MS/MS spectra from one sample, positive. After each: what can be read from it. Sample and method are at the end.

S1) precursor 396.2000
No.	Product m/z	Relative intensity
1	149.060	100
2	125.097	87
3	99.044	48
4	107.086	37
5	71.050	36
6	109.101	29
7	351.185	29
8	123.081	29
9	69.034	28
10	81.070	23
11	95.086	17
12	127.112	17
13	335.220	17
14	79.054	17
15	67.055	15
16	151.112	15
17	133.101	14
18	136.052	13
Best ion formula, uncertain: C18H31NNaO7+. This ion alone may not settle the call. Retention 297 s.
Peaks: 67.055 C5H7+ | 69.034 C4H5O+ | 71.050 C4H7O+ | 79.054 C6H7+ | 81.070 C6H9+ | 95.086 C7H11+ | 99.044 C5H7O2+ | 107.086 C8H11+ | 109.101 C8H13+ | 123.081 C8H11O+ | 125.097 C8H13O+ | 127.112 C8H15O+ | 133.101 C10H13+ | 136.052 C8H8O2+• | 149.060 C9H9O2+ | 151.112 C10H15O+

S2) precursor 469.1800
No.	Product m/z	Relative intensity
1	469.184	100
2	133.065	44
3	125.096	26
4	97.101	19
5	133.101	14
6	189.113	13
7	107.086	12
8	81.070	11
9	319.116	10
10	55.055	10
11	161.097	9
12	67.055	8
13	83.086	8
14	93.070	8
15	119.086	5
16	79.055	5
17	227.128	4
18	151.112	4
Formula candidates: C21H29N2O10+ (95% of fragment height). Fragments with one fitting formula: 151.112 C10H15O+, 133.101 C10H13+, 119.086 C9H11+, 107.086 C8H11+, 97.101 C7H13+, 93.070 C7H9+, 83.086 C6H11+, 81.070 C6H9+, 79.055 C6H7+, 67.055 C5H7+, 55.055 C4H7+. Retention 289 s.

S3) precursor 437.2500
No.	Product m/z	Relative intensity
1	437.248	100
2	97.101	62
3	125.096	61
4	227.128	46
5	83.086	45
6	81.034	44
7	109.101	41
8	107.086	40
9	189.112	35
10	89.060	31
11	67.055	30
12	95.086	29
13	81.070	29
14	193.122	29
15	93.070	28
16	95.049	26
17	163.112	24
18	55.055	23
Best ion formula, uncertain: C22H38NaO7+. This ion alone may not settle the call. Retention 327 s.
Peaks: 55.055 C4H7+ | 67.055 C5H7+ | 81.034 C5H5O+ | 81.070 C6H9+ | 83.086 C6H11+ | 89.060 C4H9O2+ | 93.070 C7H9+ | 95.049 C6H7O+ | 95.086 C7H11+ | 97.101 C7H13+ | 107.086 C8H11+ | 109.101 C8H13+ | 125.096 C8H13O+ | 163.112 C11H15O+ | 189.112 C9H17O4+ | 193.122 C12H17O2+ | 227.128 C12H19O4+ | 437.248 C22H38NaO7+ precursor

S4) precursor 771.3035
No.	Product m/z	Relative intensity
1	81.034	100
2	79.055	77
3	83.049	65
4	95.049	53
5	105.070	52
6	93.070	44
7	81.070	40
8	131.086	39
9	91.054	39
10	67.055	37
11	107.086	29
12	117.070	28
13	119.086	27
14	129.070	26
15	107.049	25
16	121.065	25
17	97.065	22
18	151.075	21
Fragments with one fitting formula: 131.086 C10H11+, 129.070 C10H9+, 119.086 C9H11+, 117.070 C9H9+, 107.086 C8H11+, 107.049 C7H7O+, 105.070 C8H9+, 95.049 C6H7O+, 93.070 C7H9+, 91.054 C7H7+, 83.049 C5H7O+, 81.070 C6H9+, 81.034 C5H5O+, 79.055 C6H7+, 67.055 C5H7+. Often a marker: 91.054 (benzyl or tropylium); isomers are possible. Retention 297 s.

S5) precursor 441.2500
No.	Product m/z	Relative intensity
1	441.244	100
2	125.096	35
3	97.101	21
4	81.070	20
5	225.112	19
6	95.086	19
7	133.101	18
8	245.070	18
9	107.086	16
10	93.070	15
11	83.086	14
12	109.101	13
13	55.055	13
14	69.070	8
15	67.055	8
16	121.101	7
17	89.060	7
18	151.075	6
Formula candidates: C24H33N4O4+ (91% of fragment height); C23H37O8+ (91% of fragment height). Fragments with one fitting formula: 133.101 C10H13+, 125.096 C8H13O+, 121.101 C9H13+, 109.101 C8H13+, 107.086 C8H11+, 97.101 C7H13+, 95.086 C7H11+, 93.070 C7H9+, 89.060 C4H9O2+, 83.086 C6H11+, 81.070 C6H9+, 69.070 C5H9+, 67.055 C5H7+, 55.055 C4H7+. Often a marker: 89.060 (polyethylene glycol unit); isomers are possible. Retention 278 s.

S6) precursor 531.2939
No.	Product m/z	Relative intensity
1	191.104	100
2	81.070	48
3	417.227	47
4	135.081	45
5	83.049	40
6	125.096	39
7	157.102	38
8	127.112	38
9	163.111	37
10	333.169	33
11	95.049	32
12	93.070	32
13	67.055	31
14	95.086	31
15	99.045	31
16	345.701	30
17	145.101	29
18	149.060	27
Best ion formula, uncertain: C30H43O8+. Retention 289 s.
Peaks: 67.055 C5H7+ | 81.070 C6H9+ | 83.049 C5H7O+ | 93.070 C7H9+ | 95.049 C6H7O+ | 95.086 C7H11+ | 99.045 C5H7O2+ | 125.096 C8H13O+ | 127.112 C8H15O+ | 135.081 C9H11O+ | 145.101 C11H13+ | 149.060 C9H9O2+ | 157.102 C12H13+ | 163.111 C11H15O+ | 333.169 C19H25O5+ (C11H18O3 lost) | 417.227 C24H33O6+ (C6H10O2 lost)

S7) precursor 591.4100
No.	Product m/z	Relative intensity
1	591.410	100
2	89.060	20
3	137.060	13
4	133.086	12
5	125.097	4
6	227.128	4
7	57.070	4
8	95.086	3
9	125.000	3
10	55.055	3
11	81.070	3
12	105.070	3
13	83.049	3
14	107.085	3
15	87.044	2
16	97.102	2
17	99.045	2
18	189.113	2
C29H60NaO10+; most likely C29H60O10 as [M+Na]+. No structure assigned. This ion alone may not settle the call. Retention 318 s.
Peaks: 55.055 C4H7+ | 57.070 C4H9+ | 81.070 C6H9+ | 83.049 C5H7O+ | 87.044 C4H7O2+ | 89.060 C4H9O2+ | 95.086 C7H11+ | 97.102 C7H13+ | 99.045 C5H7O2+ | 105.070 C8H9+ | 107.085 C8H11+ | 125.097 C8H13O+ | 133.086 C6H13O3+ | 137.060 C8H9O2+ | 189.113 C9H17O4+ | 227.128 C12H19O4+ | 591.410 C29H60NaO10+ precursor

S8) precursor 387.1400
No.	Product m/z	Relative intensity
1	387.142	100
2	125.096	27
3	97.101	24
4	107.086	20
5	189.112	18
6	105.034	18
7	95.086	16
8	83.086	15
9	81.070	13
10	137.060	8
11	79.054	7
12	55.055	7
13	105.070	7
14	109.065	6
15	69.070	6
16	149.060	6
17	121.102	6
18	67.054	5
Formula candidates: C14H28O10P+ (100% of fragment height); C17H27N2O4S2+ (100% of fragment height). Fragments with one fitting formula: 125.096 C8H13O+, 121.102 C9H13+, 109.065 C7H9O+, 107.086 C8H11+, 105.070 C8H9+, 97.101 C7H13+, 95.086 C7H11+, 83.086 C6H11+, 81.070 C6H9+, 79.054 C6H7+, 69.070 C5H9+, 67.054 C5H7+, 55.055 C4H7+. Retention 289 s.

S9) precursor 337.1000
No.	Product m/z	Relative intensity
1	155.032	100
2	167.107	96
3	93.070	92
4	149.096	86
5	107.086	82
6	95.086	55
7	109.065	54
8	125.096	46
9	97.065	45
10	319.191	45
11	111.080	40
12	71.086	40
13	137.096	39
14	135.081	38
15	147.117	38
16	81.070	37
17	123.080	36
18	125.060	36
Formula candidates: C13H18N2NaO7+ (95% of fragment height). Fragments with one fitting formula: 135.081 C9H11O+, 125.096 C8H13O+, 109.065 C7H9O+, 107.086 C8H11+, 95.086 C7H11+, 93.070 C7H9+, 81.070 C6H9+, 71.086 C5H11+. Retention 277 s.

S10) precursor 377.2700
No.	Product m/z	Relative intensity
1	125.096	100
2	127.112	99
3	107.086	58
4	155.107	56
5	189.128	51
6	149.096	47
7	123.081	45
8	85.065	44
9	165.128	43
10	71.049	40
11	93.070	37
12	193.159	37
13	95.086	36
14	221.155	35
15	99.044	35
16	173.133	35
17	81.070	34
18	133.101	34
Best ion formula, uncertain: C23H37O4+. This ion alone may not settle the call. Retention 284 s.
Peaks: 71.049 C4H7O+ | 81.070 C6H9+ | 85.065 C5H9O+ | 93.070 C7H9+ | 95.086 C7H11+ | 99.044 C5H7O2+ | 107.086 C8H11+ | 123.081 C8H11O+ | 125.096 C8H13O+ | 127.112 C8H15O+ | 133.101 C10H13+ | 149.096 C10H13O+ | 155.107 C9H15O2+ | 165.128 C11H17O+ | 173.133 C13H17+ | 189.128 C13H17O+ (C10H20O3 lost) | 193.159 C13H21O+ (C10H16O3 lost) | 221.155 C14H21O2+ (C9H16O2 lost)

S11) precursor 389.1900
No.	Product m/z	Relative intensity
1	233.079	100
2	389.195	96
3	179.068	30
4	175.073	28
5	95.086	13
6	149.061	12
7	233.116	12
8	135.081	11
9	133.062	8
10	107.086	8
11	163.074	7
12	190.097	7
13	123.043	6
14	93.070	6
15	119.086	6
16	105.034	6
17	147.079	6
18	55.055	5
Fragments with one fitting formula: 135.081 C9H11O+, 119.086 C9H11+, 107.086 C8H11+, 95.086 C7H11+, 93.070 C7H9+, 55.055 C4H7+. Retention 280 s.

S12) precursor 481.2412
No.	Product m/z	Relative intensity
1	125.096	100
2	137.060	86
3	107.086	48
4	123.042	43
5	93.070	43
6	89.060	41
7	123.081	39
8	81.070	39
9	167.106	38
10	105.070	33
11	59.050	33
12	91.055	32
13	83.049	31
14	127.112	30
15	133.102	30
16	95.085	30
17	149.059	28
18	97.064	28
Formula candidates: C25H37O9+ (95% of fragment height). Fragments with one fitting formula: 133.102 C10H13+, 125.096 C8H13O+, 123.081 C8H11O+, 107.086 C8H11+, 105.070 C8H9+, 95.085 C7H11+, 93.070 C7H9+, 91.055 C7H7+, 89.060 C4H9O2+, 81.070 C6H9+, 59.050 C3H7O+. Often a marker: 91.055 (benzyl or tropylium), 89.060 (polyethylene glycol unit); isomers are possible. Retention 280 s.

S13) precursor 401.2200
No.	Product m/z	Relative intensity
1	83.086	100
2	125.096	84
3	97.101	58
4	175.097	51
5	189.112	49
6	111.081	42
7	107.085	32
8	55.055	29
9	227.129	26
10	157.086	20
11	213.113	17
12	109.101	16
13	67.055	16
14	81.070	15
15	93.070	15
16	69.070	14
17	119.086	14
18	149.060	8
Fragments with one fitting formula: 157.086 C8H13O3+, 119.086 C9H11+, 111.081 C7H11O+, 109.101 C8H13+, 107.085 C8H11+, 97.101 C7H13+, 93.070 C7H9+, 83.086 C6H11+, 81.070 C6H9+, 69.070 C5H9+, 67.055 C5H7+, 55.055 C4H7+. Retention 325 s.

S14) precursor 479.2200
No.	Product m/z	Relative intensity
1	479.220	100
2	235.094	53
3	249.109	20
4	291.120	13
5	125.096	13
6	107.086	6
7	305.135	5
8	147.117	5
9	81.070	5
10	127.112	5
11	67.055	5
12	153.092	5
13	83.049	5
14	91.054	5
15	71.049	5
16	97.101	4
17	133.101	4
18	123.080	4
Fragments with one fitting formula: 153.092 C9H13O2+, 147.117 C11H15+, 133.101 C10H13+, 127.112 C8H15O+, 107.086 C8H11+, 97.101 C7H13+, 91.054 C7H7+, 83.049 C5H7O+, 81.070 C6H9+, 71.049 C4H7O+, 67.055 C5H7+. Retention 283 s.

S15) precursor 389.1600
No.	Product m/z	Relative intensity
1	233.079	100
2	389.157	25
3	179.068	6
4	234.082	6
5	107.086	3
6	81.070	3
Formula candidates: C22H21N4O3+ (93% of fragment height). Retention 278 s.

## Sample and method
Mass spectrometer: Q Exactive
Study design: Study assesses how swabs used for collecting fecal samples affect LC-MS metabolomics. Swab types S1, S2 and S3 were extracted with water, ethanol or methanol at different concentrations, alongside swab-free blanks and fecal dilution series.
Run type: blank
Method: C18 RP-UHPLC Q Exactive positive
Dataset: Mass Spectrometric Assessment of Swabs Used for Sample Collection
Keywords: Swab, metabolomics, GNPS, feces
